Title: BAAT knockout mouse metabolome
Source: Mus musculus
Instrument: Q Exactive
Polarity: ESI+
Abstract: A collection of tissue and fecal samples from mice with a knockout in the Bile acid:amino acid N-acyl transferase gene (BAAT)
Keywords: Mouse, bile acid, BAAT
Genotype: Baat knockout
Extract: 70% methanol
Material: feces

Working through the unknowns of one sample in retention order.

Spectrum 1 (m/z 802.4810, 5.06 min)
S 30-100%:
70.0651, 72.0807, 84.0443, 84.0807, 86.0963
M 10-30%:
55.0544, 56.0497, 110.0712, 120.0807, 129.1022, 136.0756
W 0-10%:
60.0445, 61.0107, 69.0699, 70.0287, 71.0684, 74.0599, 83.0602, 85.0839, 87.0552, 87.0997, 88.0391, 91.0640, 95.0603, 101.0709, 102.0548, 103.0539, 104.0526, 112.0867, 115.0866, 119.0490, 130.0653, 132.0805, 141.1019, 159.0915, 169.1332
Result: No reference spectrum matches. No formula scored well. Low-mass fragments fit 159.0915 C10H11N2+, 130.0653 C9H8N+, 112.0867 C5H10N3+, 110.0712 C5H8N3+, 102.0548 C4H8NO2+, 88.0391 C3H6NO2+, 87.0552 C3H7N2O+, 86.0963 C5H12N+, 84.0807 C5H10N+, 84.0443 C4H6NO+, 83.0602 C4H7N2+, 74.0599 C3H8NO+, 72.0807 C4H10N+, 70.0651 C4H8N+, 69.0699 C5H9+, 60.0445 C2H6NO+, 56.0497 C3H6N+, 55.0544 C4H7+.

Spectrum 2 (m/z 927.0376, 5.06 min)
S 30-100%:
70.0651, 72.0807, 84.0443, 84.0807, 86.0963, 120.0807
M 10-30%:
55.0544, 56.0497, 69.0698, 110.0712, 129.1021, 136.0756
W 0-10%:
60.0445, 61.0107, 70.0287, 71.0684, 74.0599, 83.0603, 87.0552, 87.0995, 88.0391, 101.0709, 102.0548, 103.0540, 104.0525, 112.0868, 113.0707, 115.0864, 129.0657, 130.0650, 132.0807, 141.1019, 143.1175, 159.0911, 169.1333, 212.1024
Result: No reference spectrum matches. No formula scored well. Low-mass fragments fit 159.0911 C10H11N2+, 130.0650 C9H8N+, 110.0712 C5H8N3+, 103.0540 C8H7+, 102.0548 C4H8NO2+, 101.0709 C4H9N2O+, 87.0552 C3H7N2O+, 86.0963 C5H12N+, 84.0807 C5H10N+, 84.0443 C4H6NO+, 72.0807 C4H10N+, 70.0651 C4H8N+, 69.0698 C5H9+, 60.0445 C2H6NO+, 56.0497 C3H6N+, 55.0544 C4H7+.

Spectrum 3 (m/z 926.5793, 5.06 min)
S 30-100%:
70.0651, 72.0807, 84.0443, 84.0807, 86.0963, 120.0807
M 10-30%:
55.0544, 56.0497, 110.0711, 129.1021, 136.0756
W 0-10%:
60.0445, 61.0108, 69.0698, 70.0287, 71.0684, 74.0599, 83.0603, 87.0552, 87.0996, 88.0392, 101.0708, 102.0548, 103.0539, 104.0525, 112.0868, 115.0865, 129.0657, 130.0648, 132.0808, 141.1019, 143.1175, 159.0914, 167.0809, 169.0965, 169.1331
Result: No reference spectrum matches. No formula scored well. Low-mass fragments fit 159.0914 C10H11N2+, 110.0711 C5H8N3+, 102.0548 C4H8NO2+, 101.0708 C4H9N2O+, 88.0392 C3H6NO2+, 87.0552 C3H7N2O+, 86.0963 C5H12N+, 84.0807 C5H10N+, 84.0443 C4H6NO+, 72.0807 C4H10N+, 70.0651 C4H8N+, 69.0698 C5H9+, 60.0445 C2H6NO+, 56.0497 C3H6N+, 55.0544 C4H7+.

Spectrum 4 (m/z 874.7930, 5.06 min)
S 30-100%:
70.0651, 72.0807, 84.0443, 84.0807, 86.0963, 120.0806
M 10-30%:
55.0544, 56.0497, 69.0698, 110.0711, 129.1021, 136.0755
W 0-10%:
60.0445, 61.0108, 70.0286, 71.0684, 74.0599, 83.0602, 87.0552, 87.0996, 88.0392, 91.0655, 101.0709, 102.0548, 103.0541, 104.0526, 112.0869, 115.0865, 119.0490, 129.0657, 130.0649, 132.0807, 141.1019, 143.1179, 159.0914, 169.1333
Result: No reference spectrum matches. No formula scored well. Low-mass fragments fit 159.0914 C10H11N2+, 130.0649 C9H8N+, 110.0711 C5H8N3+, 102.0548 C4H8NO2+, 101.0709 C4H9N2O+, 88.0392 C3H6NO2+, 87.0552 C3H7N2O+, 86.0963 C5H12N+, 84.0807 C5H10N+, 84.0443 C4H6NO+, 83.0602 C4H7N2+, 74.0599 C3H8NO+, 72.0807 C4H10N+, 70.0651 C4H8N+, 69.0698 C5H9+, 60.0445 C2H6NO+, 56.0497 C3H6N+, 55.0544 C4H7+.

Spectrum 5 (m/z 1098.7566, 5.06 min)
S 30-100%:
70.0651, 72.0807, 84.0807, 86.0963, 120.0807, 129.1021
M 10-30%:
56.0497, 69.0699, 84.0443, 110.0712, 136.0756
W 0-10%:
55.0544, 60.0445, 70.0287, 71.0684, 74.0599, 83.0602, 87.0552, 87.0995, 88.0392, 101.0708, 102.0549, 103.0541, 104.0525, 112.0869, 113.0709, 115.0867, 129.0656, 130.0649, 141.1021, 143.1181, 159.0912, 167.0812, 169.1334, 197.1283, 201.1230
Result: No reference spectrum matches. No formula scored well. Low-mass fragments fit 159.0912 C10H11N2+, 141.1021 C7H13N2O+, 129.0656 C5H9N2O2+, 110.0712 C5H8N3+, 102.0549 C4H8NO2+, 101.0708 C4H9N2O+, 87.0552 C3H7N2O+, 86.0963 C5H12N+, 84.0807 C5H10N+, 84.0443 C4H6NO+, 72.0807 C4H10N+, 70.0651 C4H8N+, 69.0699 C5H9+, 60.0445 C2H6NO+, 56.0497 C3H6N+, 55.0544 C4H7+.

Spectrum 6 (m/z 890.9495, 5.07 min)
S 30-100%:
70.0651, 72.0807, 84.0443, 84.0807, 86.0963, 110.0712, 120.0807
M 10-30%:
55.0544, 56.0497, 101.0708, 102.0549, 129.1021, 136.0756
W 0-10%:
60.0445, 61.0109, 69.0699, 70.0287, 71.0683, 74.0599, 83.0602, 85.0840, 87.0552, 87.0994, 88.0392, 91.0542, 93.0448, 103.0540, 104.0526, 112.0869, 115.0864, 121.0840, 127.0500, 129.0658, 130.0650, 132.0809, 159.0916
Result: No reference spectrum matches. No formula scored well. Low-mass fragments fit 159.0916 C10H11N2+, 130.0650 C9H8N+, 112.0869 C5H10N3+, 110.0712 C5H8N3+, 103.0540 C8H7+, 102.0549 C4H8NO2+, 101.0708 C4H9N2O+, 93.0448 C5H5N2+, 91.0542 C7H7+, 88.0392 C3H6NO2+, 87.0552 C3H7N2O+, 86.0963 C5H12N+, 84.0807 C5H10N+, 84.0443 C4H6NO+, 83.0602 C4H7N2+, 74.0599 C3H8NO+, 72.0807 C4H10N+, 70.0651 C4H8N+, 70.0287 C3H4NO+, 69.0699 C5H9+, 60.0445 C2H6NO+, 56.0497 C3H6N+, 55.0544 C4H7+.

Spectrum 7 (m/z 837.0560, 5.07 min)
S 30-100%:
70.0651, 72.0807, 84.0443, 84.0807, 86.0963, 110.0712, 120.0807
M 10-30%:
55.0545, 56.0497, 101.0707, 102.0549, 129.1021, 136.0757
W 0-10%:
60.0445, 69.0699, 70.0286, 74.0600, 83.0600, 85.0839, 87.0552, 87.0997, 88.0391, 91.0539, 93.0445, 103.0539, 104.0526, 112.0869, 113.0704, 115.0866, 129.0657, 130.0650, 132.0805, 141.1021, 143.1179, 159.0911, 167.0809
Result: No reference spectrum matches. No formula scored well. Low-mass fragments fit 159.0911 C10H11N2+, 130.0650 C9H8N+, 110.0712 C5H8N3+, 102.0549 C4H8NO2+, 101.0707 C4H9N2O+, 87.0552 C3H7N2O+, 86.0963 C5H12N+, 84.0807 C5H10N+, 84.0443 C4H6NO+, 83.0600 C4H7N2+, 74.0600 C3H8NO+, 72.0807 C4H10N+, 70.0651 C4H8N+, 69.0699 C5H9+, 60.0445 C2H6NO+, 56.0497 C3H6N+, 55.0545 C4H7+.

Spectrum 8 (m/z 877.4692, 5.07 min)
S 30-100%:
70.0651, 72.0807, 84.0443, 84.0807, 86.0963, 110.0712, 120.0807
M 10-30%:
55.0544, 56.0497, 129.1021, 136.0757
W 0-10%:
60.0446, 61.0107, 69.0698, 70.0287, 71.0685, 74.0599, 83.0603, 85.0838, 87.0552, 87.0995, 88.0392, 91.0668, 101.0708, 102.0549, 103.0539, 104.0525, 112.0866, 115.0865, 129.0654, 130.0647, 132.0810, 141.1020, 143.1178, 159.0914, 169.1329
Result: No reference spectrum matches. No formula scored well. Low-mass fragments fit 159.0914 C10H11N2+, 141.1020 C7H13N2O+, 130.0647 C9H8N+, 110.0712 C5H8N3+, 103.0539 C8H7+, 102.0549 C4H8NO2+, 101.0708 C4H9N2O+, 88.0392 C3H6NO2+, 87.0552 C3H7N2O+, 86.0963 C5H12N+, 84.0807 C5H10N+, 84.0443 C4H6NO+, 83.0603 C4H7N2+, 74.0599 C3H8NO+, 72.0807 C4H10N+, 70.0651 C4H8N+, 69.0698 C5H9+, 60.0446 C2H6NO+, 56.0497 C3H6N+, 55.0544 C4H7+.

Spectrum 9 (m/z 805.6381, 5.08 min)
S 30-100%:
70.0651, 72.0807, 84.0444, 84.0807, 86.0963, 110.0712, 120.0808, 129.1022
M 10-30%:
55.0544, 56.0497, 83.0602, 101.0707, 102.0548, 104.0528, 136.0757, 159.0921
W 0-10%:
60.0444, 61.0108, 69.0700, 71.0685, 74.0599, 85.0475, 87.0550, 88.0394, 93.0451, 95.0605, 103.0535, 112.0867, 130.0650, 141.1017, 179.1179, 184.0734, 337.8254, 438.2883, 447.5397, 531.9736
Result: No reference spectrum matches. No formula scored well. Low-mass fragments fit 159.0921 C10H11N2+, 141.1017 C7H13N2O+, 112.0867 C5H10N3+, 110.0712 C5H8N3+, 103.0535 C8H7+, 102.0548 C4H8NO2+, 101.0707 C4H9N2O+, 95.0605 C5H7N2+, 93.0451 C5H5N2+, 88.0394 C3H6NO2+, 87.0550 C3H7N2O+, 86.0963 C5H12N+, 84.0807 C5H10N+, 84.0444 C4H6NO+, 83.0602 C4H7N2+, 74.0599 C3H8NO+, 72.0807 C4H10N+, 70.0651 C4H8N+, 69.0700 C5H9+, 56.0497 C3H6N+, 55.0544 C4H7+.

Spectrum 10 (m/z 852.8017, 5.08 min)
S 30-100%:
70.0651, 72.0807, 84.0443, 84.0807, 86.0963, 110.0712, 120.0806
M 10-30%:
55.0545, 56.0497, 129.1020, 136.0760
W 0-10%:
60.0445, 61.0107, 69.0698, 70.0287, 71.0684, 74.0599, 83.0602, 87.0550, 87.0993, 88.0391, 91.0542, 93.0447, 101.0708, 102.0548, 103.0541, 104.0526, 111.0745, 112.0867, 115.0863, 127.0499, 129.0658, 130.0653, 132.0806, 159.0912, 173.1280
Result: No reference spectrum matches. No formula scored well. Low-mass fragments fit 159.0912 C10H11N2+, 132.0806 C9H10N+, 112.0867 C5H10N3+, 110.0712 C5H8N3+, 102.0548 C4H8NO2+, 101.0708 C4H9N2O+, 93.0447 C5H5N2+, 91.0542 C7H7+, 88.0391 C3H6NO2+, 87.0550 C3H7N2O+, 86.0963 C5H12N+, 84.0807 C5H10N+, 84.0443 C4H6NO+, 83.0602 C4H7N2+, 74.0599 C3H8NO+, 72.0807 C4H10N+, 70.0651 C4H8N+, 69.0698 C5H9+, 60.0445 C2H6NO+, 56.0497 C3H6N+, 55.0545 C4H7+.

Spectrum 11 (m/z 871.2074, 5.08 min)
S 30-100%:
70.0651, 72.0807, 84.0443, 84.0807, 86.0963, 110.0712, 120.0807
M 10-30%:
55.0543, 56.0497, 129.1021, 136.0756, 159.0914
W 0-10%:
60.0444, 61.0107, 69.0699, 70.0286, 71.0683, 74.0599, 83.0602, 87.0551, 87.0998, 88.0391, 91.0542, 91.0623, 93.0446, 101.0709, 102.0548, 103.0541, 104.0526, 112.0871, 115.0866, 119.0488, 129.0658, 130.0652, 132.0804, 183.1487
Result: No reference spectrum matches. No formula scored well. Low-mass fragments fit 159.0914 C10H11N2+, 132.0804 C9H10N+, 130.0652 C9H8N+, 110.0712 C5H8N3+, 102.0548 C4H8NO2+, 101.0709 C4H9N2O+, 91.0542 C7H7+, 88.0391 C3H6NO2+, 87.0551 C3H7N2O+, 86.0963 C5H12N+, 84.0807 C5H10N+, 84.0443 C4H6NO+, 83.0602 C4H7N2+, 74.0599 C3H8NO+, 72.0807 C4H10N+, 70.0651 C4H8N+, 70.0286 C3H4NO+, 69.0699 C5H9+, 60.0444 C2H6NO+, 56.0497 C3H6N+, 55.0543 C4H7+.

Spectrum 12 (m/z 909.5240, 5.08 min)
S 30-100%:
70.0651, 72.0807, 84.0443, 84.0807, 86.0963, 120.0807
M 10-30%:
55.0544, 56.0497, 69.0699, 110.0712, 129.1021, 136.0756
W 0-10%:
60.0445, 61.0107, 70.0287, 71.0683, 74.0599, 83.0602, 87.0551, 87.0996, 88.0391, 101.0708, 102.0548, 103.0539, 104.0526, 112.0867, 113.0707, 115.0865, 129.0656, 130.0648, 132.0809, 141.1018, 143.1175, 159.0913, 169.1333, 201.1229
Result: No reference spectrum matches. No formula scored well. Low-mass fragments fit 159.0913 C10H11N2+, 110.0712 C5H8N3+, 102.0548 C4H8NO2+, 101.0708 C4H9N2O+, 88.0391 C3H6NO2+, 87.0551 C3H7N2O+, 86.0963 C5H12N+, 84.0807 C5H10N+, 84.0443 C4H6NO+, 83.0602 C4H7N2+, 74.0599 C3H8NO+, 72.0807 C4H10N+, 70.0651 C4H8N+, 69.0699 C5H9+, 60.0445 C2H6NO+, 56.0497 C3H6N+, 55.0544 C4H7+.

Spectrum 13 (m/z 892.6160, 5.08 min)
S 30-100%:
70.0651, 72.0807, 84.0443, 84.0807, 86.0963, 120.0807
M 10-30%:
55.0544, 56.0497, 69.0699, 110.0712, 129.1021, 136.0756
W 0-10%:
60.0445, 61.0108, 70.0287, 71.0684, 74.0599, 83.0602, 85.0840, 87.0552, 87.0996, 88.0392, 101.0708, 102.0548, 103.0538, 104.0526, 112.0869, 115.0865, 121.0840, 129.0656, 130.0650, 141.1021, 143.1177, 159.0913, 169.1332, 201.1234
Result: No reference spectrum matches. No formula scored well. Low-mass fragments fit 159.0913 C10H11N2+, 110.0712 C5H8N3+, 102.0548 C4H8NO2+, 101.0708 C4H9N2O+, 87.0552 C3H7N2O+, 86.0963 C5H12N+, 84.0807 C5H10N+, 84.0443 C4H6NO+, 74.0599 C3H8NO+, 72.0807 C4H10N+, 70.0651 C4H8N+, 69.0699 C5H9+, 60.0445 C2H6NO+, 56.0497 C3H6N+, 55.0544 C4H7+.

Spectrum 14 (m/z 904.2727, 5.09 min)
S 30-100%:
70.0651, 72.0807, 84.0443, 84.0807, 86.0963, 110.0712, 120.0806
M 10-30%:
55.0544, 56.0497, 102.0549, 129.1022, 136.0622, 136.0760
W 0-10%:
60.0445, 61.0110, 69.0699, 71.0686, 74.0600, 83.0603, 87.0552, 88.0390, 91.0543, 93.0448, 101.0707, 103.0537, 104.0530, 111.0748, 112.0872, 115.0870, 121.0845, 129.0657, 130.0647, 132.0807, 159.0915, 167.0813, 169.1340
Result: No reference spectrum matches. No formula scored well. Low-mass fragments fit 159.0915 C10H11N2+, 132.0807 C9H10N+, 130.0647 C9H8N+, 129.0657 C5H9N2O2+, 110.0712 C5H8N3+, 103.0537 C8H7+, 102.0549 C4H8NO2+, 101.0707 C4H9N2O+, 88.0390 C3H6NO2+, 87.0552 C3H7N2O+, 86.0963 C5H12N+, 84.0807 C5H10N+, 84.0443 C4H6NO+, 83.0603 C4H7N2+, 74.0600 C3H8NO+, 72.0807 C4H10N+, 70.0651 C4H8N+, 69.0699 C5H9+, 60.0445 C2H6NO+, 56.0497 C3H6N+, 55.0544 C4H7+.

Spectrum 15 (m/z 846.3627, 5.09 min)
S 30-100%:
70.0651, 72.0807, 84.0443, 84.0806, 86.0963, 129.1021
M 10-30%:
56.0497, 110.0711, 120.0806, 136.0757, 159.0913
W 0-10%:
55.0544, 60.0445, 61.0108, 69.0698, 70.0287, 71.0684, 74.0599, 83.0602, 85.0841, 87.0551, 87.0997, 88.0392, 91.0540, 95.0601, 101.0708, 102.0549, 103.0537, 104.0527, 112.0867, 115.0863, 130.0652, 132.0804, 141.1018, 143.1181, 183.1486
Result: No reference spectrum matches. No formula scored well. Low-mass fragments fit 159.0913 C10H11N2+, 132.0804 C9H10N+, 130.0652 C9H8N+, 110.0711 C5H8N3+, 102.0549 C4H8NO2+, 101.0708 C4H9N2O+, 91.0540 C7H7+, 88.0392 C3H6NO2+, 86.0963 C5H12N+, 84.0806 C5H10N+, 84.0443 C4H6NO+, 83.0602 C4H7N2+, 72.0807 C4H10N+, 70.0651 C4H8N+, 69.0698 C5H9+, 60.0445 C2H6NO+, 56.0497 C3H6N+, 55.0544 C4H7+.
